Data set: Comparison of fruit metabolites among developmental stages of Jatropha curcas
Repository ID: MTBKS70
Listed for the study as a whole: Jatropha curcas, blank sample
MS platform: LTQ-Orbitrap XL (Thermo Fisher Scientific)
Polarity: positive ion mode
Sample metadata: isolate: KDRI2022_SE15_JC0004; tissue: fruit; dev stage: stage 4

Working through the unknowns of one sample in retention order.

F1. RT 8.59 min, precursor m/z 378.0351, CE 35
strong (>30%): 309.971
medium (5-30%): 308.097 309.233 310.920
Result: Likely inorganic or metal-containing ion. (p = 0.65)

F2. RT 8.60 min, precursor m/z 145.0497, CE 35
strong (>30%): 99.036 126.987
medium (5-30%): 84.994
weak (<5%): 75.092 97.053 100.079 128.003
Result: Tentative composition C6H9O4+. A better scan would help confirm this. Much of the strong signal is not assigned to this ion.

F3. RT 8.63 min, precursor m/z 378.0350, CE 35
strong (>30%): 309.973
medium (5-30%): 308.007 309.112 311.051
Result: Likely inorganic or metal-containing ion. A better scan would help confirm this. (p = 0.78)

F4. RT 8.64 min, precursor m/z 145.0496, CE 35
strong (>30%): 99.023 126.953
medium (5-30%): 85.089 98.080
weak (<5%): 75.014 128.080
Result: Tentative composition C6H9O4+. A better scan would help confirm this. Much of the strong signal is not assigned to this ion.

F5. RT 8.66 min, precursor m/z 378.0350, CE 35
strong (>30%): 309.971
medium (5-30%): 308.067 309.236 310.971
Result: Likely inorganic or metal-containing ion. A better scan would help confirm this. (p = 0.78)

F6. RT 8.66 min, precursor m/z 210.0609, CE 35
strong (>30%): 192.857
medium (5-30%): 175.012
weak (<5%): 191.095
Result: Likely inorganic or metal-containing ion. A better scan would help confirm this. (p = 0.78)

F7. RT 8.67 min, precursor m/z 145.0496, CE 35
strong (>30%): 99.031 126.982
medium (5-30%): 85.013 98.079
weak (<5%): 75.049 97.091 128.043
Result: Tentative composition C6H9O4+. Much of the strong signal is not assigned to this ion.

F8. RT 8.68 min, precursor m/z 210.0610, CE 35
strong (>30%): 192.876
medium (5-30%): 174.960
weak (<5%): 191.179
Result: Likely inorganic or metal-containing ion. A better scan would help confirm this. (p = 0.78)

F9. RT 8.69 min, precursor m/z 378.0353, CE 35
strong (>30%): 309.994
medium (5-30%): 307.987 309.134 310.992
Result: Likely inorganic or metal-containing ion. A better scan would help confirm this. (p = 0.78)

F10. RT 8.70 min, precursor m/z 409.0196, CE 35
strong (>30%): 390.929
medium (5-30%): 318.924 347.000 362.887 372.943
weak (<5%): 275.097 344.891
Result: Likely inorganic or metal-containing ion. A better scan would help confirm this. (p = 0.78)

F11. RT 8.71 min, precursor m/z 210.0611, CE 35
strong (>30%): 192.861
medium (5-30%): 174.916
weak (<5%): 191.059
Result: Likely inorganic or metal-containing ion. A better scan would help confirm this. (p = 0.78)

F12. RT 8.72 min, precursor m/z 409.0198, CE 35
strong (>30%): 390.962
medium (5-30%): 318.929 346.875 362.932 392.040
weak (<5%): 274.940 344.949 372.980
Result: Likely inorganic or metal-containing ion. (p = 0.80)

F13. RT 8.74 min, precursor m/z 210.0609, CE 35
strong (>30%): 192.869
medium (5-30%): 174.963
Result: Likely inorganic or metal-containing ion. A better scan would help confirm this. (p = 0.78)

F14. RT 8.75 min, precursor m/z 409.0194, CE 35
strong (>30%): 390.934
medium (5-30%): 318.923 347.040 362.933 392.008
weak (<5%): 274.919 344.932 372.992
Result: Likely inorganic or metal-containing ion. A better scan would help confirm this. (p = 0.78)

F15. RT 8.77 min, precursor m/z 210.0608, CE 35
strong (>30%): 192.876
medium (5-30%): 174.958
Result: Likely inorganic or metal-containing ion. A better scan would help confirm this. (p = 0.78)
